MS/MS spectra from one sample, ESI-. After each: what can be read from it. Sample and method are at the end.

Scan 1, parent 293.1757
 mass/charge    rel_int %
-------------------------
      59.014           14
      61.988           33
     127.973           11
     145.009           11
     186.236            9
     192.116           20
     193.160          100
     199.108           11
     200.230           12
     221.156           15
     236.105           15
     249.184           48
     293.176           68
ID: Composition C17H25O4-; not identified further. This scan alone may not settle the call. Estimated probability 0.97. RT 21.9 min. Collision energy 30.
Peaks: 293.176 C17H25O4- precursor; 236.105 C13H16O4-•; 193.160 C13H21O- loss of C4H4O3; 192.116 C12H16O2-•; 59.014 C2H3O2-

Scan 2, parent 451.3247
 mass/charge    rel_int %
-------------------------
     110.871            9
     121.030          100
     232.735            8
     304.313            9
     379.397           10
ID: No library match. Candidate ion formulas, none certain: C27H47O3S- 0.82. If right, neutral C27H48O3S, [M-H]-. RT 22.3 min. Collision energy 30.

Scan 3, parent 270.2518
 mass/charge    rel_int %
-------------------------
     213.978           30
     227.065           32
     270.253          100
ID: Best ion formula, uncertain: C17H33O2-. What was isolated is the M+1 isotope of that ion. The spectrum may be mixed. RT 22.6 min. Collision energy 30.

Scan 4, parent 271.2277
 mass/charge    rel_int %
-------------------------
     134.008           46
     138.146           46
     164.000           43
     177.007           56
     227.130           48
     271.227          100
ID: Best ion formula, uncertain: C16H31O3-. Another ion of the same compound would help confirm this. Some main peaks are unassigned, so the spectrum may be mixed. The spectrum may be mixed. RT 22.9 min. Collision energy 30.

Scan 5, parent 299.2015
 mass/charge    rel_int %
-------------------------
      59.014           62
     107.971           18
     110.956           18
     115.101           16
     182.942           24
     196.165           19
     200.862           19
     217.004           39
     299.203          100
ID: Best ion formula, uncertain: C20H27O2-. The spectrum may be mixed. RT 23.5 min. Collision energy 30.

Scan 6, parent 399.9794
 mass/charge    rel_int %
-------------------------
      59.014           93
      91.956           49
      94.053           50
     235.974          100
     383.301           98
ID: Probably not a sample metabolite as such: salt cluster ion, C8H14NO10PNa2K-. This scan alone may not settle the call. Estimated probability 0.79. The spectrum may be mixed. RT 23.5 min. Collision energy 30.

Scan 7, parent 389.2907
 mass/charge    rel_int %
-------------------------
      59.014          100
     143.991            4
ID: Composition C21H41O6-; not identified further. Estimated probability 0.90. The spectrum may be mixed. RT 23.6 min. Collision energy 30.
Peaks: 59.014 C2H3O2-

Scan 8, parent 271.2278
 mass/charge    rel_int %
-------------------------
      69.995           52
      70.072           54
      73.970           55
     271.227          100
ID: Composition C16H31O3-; not identified further. Another ion of the same compound would help confirm this. Some main peaks are unassigned, so the spectrum may be mixed. The spectrum may be mixed. RT 23.7 min. Collision energy 30.

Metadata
Source: Caenorhabditis elegans
Acquired on: Thermo Orbitrap ID-X Tribrid
Study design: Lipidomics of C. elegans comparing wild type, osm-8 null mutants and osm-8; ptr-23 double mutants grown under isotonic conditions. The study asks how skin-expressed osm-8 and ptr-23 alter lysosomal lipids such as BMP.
Medium: NGM plates with OP50, 51 mM NaCl
Material: whole worms (day 1 adults)
Time: day 1 adult
Genotype: wild type
Method: negative mode lipidomics, C18
Dataset: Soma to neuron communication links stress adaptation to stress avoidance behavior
